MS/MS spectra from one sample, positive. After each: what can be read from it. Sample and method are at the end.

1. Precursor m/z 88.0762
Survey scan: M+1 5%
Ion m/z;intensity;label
58.0658;223;C3H8N+ (loss of CH2O)
59.0498;552;C3H7O+ (loss of CH3N)
59.0736;105;
59.9844;53;
70.0658;297;C4H8N+ (loss of H2O)
71.0497;84;C4H7O+ (loss of NH3)
82.0621;61;
88.0762;999;precursor
C4H10NO+; most likely C4H9NO as [M+H]+. No structure assigned. Estimated probability 0.86. Elutes at 452 s. Collision energy 30.
Ranked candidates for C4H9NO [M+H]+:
- Morpholine, C1COCCN1: 18%
- Isobutyramide, CC(C)C(N)=O: 13%
- 3,3-dimethylaziridin-2-ol, CC1(C)NC1O: 7%
- 3-aminobut-3-en-2-ol, C=C(N)C(C)O: 7%
- 2,3,3-trimethyloxaziridine, CN1OC1(C)C: 5%
- none of these: 50%

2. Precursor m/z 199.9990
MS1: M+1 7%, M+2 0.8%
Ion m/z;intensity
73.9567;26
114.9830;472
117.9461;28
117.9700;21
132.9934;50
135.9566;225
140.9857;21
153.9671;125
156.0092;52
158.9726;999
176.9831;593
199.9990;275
Reads as inorganic or metal-containing ion. Estimated probability 0.80. Elutes at 452 s. Collision energy 30.

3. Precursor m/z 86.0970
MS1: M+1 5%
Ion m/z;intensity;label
56.0502;140;C3H6N+ (loss of C2H6)
70.0658;28;
71.0737;999;
86.0970;789;precursor
Ion formula probably C5H12N+. Estimated probability 0.84. Elutes at 452 s. Collision energy 30.
Ranked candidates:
- n,n,n-trimethylethenaminium, C=C[N+](C)(C)C as [M]+: 17%
- diethyl(methanidylidene)azanium, [CH-]=[N+](CC)CC as [M+H]+: 7%
- N-ethenyl-N-methylethanamine, C=CN(C)CC as [M+H]+: 3%
- none of these: 73%

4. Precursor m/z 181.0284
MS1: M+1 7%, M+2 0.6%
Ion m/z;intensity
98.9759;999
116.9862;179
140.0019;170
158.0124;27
Probably not a sample metabolite as such: calcium adduct ion, CaC6H9N2O2+. Estimated probability 0.89. Elutes at 453 s. Collision energy 30.

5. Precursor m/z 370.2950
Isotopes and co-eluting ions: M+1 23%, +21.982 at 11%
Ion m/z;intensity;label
60.0815;125;C3H10N+
85.0291;999;C4H5O2+
109.1016;24;
121.1014;25;
135.1169;23;
144.1020;37;
191.1794;50;C14H23+
209.1900;35;
311.2215;57;
370.2953;245;precursor
C21H40NO4+; most likely C21H40NO4 as [M]+. No structure assigned. Class: Fatty Acyls. Estimated probability 0.89. Elutes at 453 s. Collision energy 30.

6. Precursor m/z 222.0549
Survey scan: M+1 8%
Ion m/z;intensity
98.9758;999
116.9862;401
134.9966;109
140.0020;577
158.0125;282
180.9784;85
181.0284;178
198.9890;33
Probably not a sample metabolite as such: calcium adduct ion, CaC8H12N3O2+. Estimated probability 0.70. Elutes at 453 s. Collision energy 30.

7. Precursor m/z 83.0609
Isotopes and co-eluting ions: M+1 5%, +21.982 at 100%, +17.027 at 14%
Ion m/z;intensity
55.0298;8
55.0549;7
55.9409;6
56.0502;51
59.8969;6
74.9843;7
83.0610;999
Mass differences fit HCN to 56.0502, C2H4 to 55.0298. Fragments with one fitting formula: 55.0549 C4H7+. Formula: undetermined. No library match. Elutes at 453 s. Collision energy 30.

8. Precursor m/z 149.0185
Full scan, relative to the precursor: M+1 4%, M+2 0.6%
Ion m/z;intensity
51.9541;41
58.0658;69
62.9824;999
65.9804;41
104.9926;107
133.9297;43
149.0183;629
Reads as inorganic or metal-containing ion. Estimated probability 0.80. Elutes at 454 s. Collision energy 30.

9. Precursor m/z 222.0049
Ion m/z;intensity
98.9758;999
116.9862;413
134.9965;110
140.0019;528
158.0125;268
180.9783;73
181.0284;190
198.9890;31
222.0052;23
Probably not a sample metabolite as such: calcium adduct ion, CaC6H9NO4Na+. Estimated probability 0.94. The spectrum may be mixed. Elutes at 454 s. Collision energy 30.

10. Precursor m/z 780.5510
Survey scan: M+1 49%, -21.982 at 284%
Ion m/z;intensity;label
67.0549;27;
71.0862;28;
81.0705;49;C6H9+
83.0861;27;
86.0970;287;C5H12N+
95.0860;58;C7H11+
109.1015;37;
118.1229;54;C6H16NO+
146.9818;999;C2H5NaO4P+
184.0734;198;
188.0084;65;C4H8NNaO4P+
465.2376;46;
575.5033;193;C35H68NaO4+
597.4852;266;
C42H80NNaO8P+; most likely C42H80NO8P as [M+Na]+. No structure assigned. Class: Glycerophospholipids. Estimated probability 0.82. Elutes at 454 s. Collision energy 30.

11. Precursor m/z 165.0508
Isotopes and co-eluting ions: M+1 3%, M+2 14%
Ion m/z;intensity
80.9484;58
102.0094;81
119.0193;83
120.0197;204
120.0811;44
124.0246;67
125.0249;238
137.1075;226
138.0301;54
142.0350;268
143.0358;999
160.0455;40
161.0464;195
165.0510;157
Probably not a sample metabolite as such: magnesium adduct ion, MgC6H9N2O2+. This scan alone may not settle the call. Estimated probability 0.92. Elutes at 455 s. Collision energy 30.

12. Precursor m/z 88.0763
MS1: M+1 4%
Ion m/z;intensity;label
58.0659;242;C3H8N+ (loss of CH2O)
59.0499;448;C3H7O+ (loss of CH3N)
59.0737;130;
60.0816;72;C3H10N+ (loss of CO)
70.0660;313;C4H8N+ (loss of H2O)
70.0678;67;
86.1002;64;
88.0763;999;precursor
C4H10NO+; most likely C4H9NO as [M+H]+. No structure assigned. Estimated probability 0.85. Elutes at 455 s. Collision energy 30.
Ranked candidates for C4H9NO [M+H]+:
- Morpholine, C1COCCN1: 18%
- Isobutyramide, CC(C)C(N)=O: 13%
- 3,3-dimethylaziridin-2-ol, CC1(C)NC1O: 7%
- 3-aminobut-3-en-2-ol, C=C(N)C(C)O: 7%
- 2,3,3-trimethyloxaziridine, CN1OC1(C)C: 5%
- none of these: 50%

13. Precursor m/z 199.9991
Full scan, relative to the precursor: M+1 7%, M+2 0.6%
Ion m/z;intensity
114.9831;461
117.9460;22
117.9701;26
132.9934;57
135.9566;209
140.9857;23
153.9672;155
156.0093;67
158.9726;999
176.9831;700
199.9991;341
Reads as inorganic or metal-containing ion. Estimated probability 0.80. Elutes at 456 s. Collision energy 30.

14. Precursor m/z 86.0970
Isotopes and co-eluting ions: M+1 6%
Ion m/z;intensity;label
56.0502;152;C3H6N+ (loss of C2H6)
70.0658;27;
71.0737;999;
86.0971;798;precursor
Ion formula probably C5H12N+. Estimated probability 0.84. Elutes at 456 s. Collision energy 30.
Ranked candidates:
- n,n,n-trimethylethenaminium, C=C[N+](C)(C)C as [M]+: 17%
- diethyl(methanidylidene)azanium, [CH-]=[N+](CC)CC as [M+H]+: 7%
- N-ethenyl-N-methylethanamine, C=CN(C)CC as [M+H]+: 3%
- none of these: 73%

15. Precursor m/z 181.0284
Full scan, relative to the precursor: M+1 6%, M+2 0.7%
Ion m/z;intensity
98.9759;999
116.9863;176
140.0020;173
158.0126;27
Probably not a sample metabolite as such: calcium adduct ion, CaC6H9N2O2+. Estimated probability 0.89. Elutes at 456 s. Collision energy 30.

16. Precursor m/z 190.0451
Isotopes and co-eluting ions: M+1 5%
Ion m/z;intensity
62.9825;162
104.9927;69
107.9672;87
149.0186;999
Tentative formulas, best first: C8H13ClNS+ 0.47. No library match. Elutes at 457 s. Collision energy 30.

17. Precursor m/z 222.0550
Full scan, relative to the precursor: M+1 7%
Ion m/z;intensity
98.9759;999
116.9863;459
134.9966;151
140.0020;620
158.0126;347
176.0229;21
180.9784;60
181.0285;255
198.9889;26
Probably not a sample metabolite as such: calcium adduct ion, CaC8H12N3O2+. Estimated probability 0.70. Elutes at 457 s. Collision energy 30.

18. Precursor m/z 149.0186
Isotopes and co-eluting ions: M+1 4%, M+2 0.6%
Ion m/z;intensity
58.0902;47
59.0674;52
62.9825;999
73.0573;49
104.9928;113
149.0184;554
Reads as inorganic or metal-containing ion. This scan alone may not settle the call. Estimated probability 0.78. Elutes at 458 s. Collision energy 30.

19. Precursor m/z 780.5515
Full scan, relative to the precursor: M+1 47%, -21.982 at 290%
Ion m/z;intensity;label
57.0706;31;
67.0549;33;
71.0862;31;
81.0705;56;C6H9+
86.0970;307;C5H12N+
95.0860;58;C7H11+
109.1015;40;C8H13+
123.1171;32;
146.9819;999;C2H5NaO4P+
184.0735;222;
188.0084;48;C4H8NNaO4P+
465.2379;54;C23H39NaO6P+
575.5035;191;
597.4854;265;C37H66NaO4+
C42H80NNaO8P+; most likely C42H80NO8P as [M+Na]+. No structure assigned. Class: Glycerophospholipids. Estimated probability 0.82. Elutes at 458 s. Collision energy 30.

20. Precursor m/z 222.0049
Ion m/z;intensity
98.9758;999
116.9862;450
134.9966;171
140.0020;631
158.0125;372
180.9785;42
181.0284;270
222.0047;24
Probably not a sample metabolite as such: calcium adduct ion, CaC6H9NO4Na+. Estimated probability 0.94. The spectrum may be mixed. Elutes at 458 s. Collision energy 30.

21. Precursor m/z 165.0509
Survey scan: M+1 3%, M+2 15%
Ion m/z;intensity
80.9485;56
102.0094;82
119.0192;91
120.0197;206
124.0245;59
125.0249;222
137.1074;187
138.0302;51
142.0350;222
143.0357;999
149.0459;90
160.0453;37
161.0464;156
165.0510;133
Probably not a sample metabolite as such: magnesium adduct ion, MgC6H9N2O2+. This scan alone may not settle the call. Estimated probability 0.92. Elutes at 459 s. Collision energy 30.

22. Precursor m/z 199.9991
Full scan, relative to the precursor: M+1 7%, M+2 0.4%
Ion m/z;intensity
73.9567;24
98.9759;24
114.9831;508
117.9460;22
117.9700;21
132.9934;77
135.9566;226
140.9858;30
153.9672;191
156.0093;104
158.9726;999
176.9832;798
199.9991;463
Reads as inorganic or metal-containing ion. Estimated probability 0.80. Elutes at 460 s. Collision energy 30.

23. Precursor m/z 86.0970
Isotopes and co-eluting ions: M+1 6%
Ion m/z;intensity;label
56.0502;140;C3H6N+ (loss of C2H6)
70.0658;25;
71.0737;999;
86.0970;834;precursor
Ion formula probably C5H12N+. Estimated probability 0.84. Elutes at 460 s. Collision energy 30.
Ranked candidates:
- n,n,n-trimethylethenaminium, C=C[N+](C)(C)C as [M]+: 17%
- diethyl(methanidylidene)azanium, [CH-]=[N+](CC)CC as [M+H]+: 7%
- N-ethenyl-N-methylethanamine, C=CN(C)CC as [M+H]+: 3%
- none of these: 73%

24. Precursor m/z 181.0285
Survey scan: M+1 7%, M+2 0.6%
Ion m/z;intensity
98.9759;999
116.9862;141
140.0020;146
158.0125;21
Probably not a sample metabolite as such: calcium adduct ion, CaC6H9N2O2+. Estimated probability 0.89. Elutes at 460 s. Collision energy 30.

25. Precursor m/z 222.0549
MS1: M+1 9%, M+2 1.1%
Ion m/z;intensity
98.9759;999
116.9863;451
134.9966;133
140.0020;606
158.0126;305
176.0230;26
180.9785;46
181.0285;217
Probably not a sample metabolite as such: calcium adduct ion, CaC8H12N3O2+. Estimated probability 0.70. Elutes at 461 s. Collision energy 30.

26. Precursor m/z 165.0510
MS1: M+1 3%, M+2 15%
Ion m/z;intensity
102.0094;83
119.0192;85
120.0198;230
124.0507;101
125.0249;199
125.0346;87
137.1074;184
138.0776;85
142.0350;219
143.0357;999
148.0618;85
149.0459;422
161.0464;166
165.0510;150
Probably not a sample metabolite as such: magnesium adduct ion, MgC6H9N2O2+. This scan alone may not settle the call. Estimated probability 0.92. Elutes at 462 s. Collision energy 30.

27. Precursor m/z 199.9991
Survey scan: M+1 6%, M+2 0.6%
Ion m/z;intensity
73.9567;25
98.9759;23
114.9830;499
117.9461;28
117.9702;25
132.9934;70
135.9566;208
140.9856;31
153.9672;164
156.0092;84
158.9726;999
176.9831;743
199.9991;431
Reads as inorganic or metal-containing ion. Estimated probability 0.80. Elutes at 463 s. Collision energy 30.

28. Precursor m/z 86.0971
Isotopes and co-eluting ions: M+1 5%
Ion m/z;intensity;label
56.0502;137;C3H6N+ (loss of C2H6)
70.0658;24;
71.0737;999;
86.0971;828;precursor
Ion formula probably C5H12N+. Estimated probability 0.84. Elutes at 464 s. Collision energy 30.
Ranked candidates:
- n,n,n-trimethylethenaminium, C=C[N+](C)(C)C as [M]+: 17%
- diethyl(methanidylidene)azanium, [CH-]=[N+](CC)CC as [M+H]+: 7%
- N-ethenyl-N-methylethanamine, C=CN(C)CC as [M+H]+: 3%
- none of these: 73%

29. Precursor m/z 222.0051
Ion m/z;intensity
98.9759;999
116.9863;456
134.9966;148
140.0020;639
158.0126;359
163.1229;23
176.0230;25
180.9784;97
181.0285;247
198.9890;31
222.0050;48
Probably not a sample metabolite as such: calcium adduct ion, CaC6H9NO4Na+. Estimated probability 0.94. The spectrum may be mixed. Elutes at 464 s. Collision energy 30.

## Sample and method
Source: Mus musculus
Acquired on: Thermo Q Exactive HF-X Orbitrap
Material: Liver
Method: HILIC positive mode
Genotype: hepatic Pptc7 knockout
Treatment: fasting 18 h
Extract: acetonitrile/methanol/water 4/4/2
Study: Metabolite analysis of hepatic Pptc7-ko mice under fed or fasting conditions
